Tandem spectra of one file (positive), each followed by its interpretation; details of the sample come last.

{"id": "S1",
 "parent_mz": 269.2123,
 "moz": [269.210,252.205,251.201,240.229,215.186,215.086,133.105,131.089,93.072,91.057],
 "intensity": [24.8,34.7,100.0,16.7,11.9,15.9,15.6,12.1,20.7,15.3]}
Tentative composition C16H29O3+. RT 4.6 min.

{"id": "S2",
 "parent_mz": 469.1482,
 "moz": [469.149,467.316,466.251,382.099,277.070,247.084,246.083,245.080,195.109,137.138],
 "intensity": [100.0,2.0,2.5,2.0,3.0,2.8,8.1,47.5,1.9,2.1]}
Tentative composition C23H26NaO9+. This ion alone may not settle the call. Confidence 0.73. RT 4.6 min.
Assigned peaks: 245.080 C12H14NaO4+; 277.070 C12H14NaO6+; 469.149 C23H26NaO9+ precursor

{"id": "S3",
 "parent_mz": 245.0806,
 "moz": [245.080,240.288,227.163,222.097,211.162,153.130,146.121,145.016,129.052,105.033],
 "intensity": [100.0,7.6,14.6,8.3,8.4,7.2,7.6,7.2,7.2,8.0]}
Composition C12H14NaO4+; not identified further. This ion alone may not settle the call. RT 4.7 min.

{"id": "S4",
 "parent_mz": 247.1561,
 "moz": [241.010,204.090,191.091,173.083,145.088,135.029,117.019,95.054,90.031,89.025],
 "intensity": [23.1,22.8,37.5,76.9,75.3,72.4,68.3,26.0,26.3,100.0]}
Tentative composition C12H23O5+. RT 4.8 min.

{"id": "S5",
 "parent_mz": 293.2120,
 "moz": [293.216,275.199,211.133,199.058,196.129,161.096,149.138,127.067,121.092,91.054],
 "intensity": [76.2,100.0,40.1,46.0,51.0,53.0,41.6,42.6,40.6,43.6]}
Tentative composition C18H29O3+. This scan alone may not settle the call. Some main peaks are unassigned, so the spectrum may be mixed. RT 4.9 min.

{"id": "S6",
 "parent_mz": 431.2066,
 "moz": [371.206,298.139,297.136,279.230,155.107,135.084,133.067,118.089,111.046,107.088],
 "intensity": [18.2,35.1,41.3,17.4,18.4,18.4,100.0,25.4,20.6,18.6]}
By mass alone: 118.089 C5H12NO2+. RT 5.0 min.

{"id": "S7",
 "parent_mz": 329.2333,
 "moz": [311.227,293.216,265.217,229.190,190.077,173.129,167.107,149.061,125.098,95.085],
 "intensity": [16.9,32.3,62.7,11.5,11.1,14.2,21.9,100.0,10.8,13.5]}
Tentative composition C18H33O5+. Confidence 0.68. RT 5.0 min.
Assigned peaks: 95.085 C7H11+; 125.098 C8H13O+; 149.061 C9H9O2+; 167.107 C10H15O2+; 265.217 C17H29O2+ loss of CH2O2 + H2O; 293.216 C18H29O3+ loss of 2 H2O; 311.227 C18H31O4+ loss of H2O

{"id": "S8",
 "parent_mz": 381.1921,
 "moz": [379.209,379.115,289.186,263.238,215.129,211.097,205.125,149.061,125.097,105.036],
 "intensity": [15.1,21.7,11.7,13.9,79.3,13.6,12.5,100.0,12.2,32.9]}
Likely formula C20H28O7 ([M+H]+, ion C20H29O7+). This scan alone may not settle the call. Confidence 0.90. RT 5.0 min.
Assigned peaks: 105.036 C7H5O+; 125.097 C8H13O+; 149.061 C9H9O2+; 205.125 C13H17O2+; 211.097 C11H15O4+; 215.129 C11H19O4+
Structure candidates for C20H28O7 [M+H]+, most likely first: 0.18 O=C(O)CCCCCCCC(=O)OCCOCCOC(=O)c1ccccc1 (in silico); 0.82 none of these

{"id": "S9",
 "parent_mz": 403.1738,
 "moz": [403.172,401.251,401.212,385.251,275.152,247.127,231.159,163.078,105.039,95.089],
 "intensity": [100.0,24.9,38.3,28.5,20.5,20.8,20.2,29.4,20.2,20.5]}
Tentative composition C20H28NaO7+. This ion alone may not settle the call. Some main peaks are unassigned, so the spectrum may be mixed. RT 5.1 min.

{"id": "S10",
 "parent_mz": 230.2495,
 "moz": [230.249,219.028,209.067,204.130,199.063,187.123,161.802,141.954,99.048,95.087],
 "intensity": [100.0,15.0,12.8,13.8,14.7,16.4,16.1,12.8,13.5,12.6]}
Tentative composition C14H32NO+. Some main peaks are unassigned, so the spectrum may be mixed. RT 5.1 min.

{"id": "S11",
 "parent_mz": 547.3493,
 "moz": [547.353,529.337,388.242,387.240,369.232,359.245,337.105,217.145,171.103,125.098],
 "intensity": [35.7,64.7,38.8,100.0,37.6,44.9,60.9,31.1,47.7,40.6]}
Tentative composition C28H51O10+. RT 5.1 min.
Assigned peaks: 125.098 C8H13O+; 171.103 C9H15O3+; 217.145 C11H21O4+; 359.245 C19H35O6+; 369.232 C20H33O6+; 387.240 C20H35O7+; 529.337 C28H49O9+ loss of H2O; 547.353 C28H51O10+ precursor

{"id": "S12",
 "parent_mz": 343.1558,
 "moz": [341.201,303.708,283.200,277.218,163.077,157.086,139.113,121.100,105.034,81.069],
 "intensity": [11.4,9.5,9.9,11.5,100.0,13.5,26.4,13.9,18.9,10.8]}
[M+H]+ of C20H22O5; probably Di(propylene glycol) dibenzoate, CC(COCC(C)OC(=O)c1ccccc1)OC(=O)c1ccccc1 or a near isomer. Confidence 0.74. RT 5.1 min.
Assigned peaks: 105.034 C7H5O+; 139.113 C9H15O+; 157.086 C8H13O3+; 163.077 C10H11O2+
Structure candidates for C20H22O5 [M+H]+, most likely first: 0.43 Di(propylene glycol) dibenzoate, CC(COCC(C)OC(=O)c1ccccc1)OC(=O)c1ccccc1; 0.07 2-(2-benzoyloxypropoxy)propyl benzoate, CC(COC(=O)c1ccccc1)OCC(C)OC(=O)c1ccccc1; 0.06 3-(3-benzoyloxypropoxy)propyl benzoate, O=C(OCCCOCCCOC(=O)c1ccccc1)c1ccccc1; 0.44 none of these

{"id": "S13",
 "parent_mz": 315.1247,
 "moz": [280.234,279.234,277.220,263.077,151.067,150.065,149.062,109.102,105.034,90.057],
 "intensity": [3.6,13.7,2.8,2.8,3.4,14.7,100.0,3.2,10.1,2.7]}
Tentative composition C18H19O5+. Confidence 0.57. RT 5.2 min.
Assigned peaks: 105.034 C7H5O+; 149.062 C9H9O2+
Structure candidates for C18H18O5 [M+H]+, most likely first: 0.38 Diethylene glycol dibenzoate, O=C(OCCOCCOC(=O)c1ccccc1)c1ccccc1; 0.62 none of these

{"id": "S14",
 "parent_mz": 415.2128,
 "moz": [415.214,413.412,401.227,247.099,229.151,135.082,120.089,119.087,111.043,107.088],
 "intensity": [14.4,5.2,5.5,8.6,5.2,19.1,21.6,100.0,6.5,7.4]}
Likely formula C24H30O6 ([M+H]+, ion C24H31O6+). Confidence 0.80. RT 5.2 min.
Assigned peaks: 107.088 C8H11+; 119.087 C9H11+; 135.082 C9H11O+; 247.099 C14H15O4+; 415.214 C24H31O6+ precursor

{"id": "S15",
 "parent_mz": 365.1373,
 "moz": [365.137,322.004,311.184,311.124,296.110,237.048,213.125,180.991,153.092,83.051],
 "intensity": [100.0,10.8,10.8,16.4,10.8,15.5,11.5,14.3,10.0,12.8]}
Tentative composition C20H22NaO5+. This ion alone may not settle the call. RT 5.2 min.

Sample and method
Sample origin: Homo sapiens
Mass spectrometer: maXis
Preparation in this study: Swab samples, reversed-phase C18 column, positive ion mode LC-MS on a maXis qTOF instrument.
Material: skin swab, head
Method: C18 column, positive mode, maXis
Data set: Surferbiome Morocco
Repository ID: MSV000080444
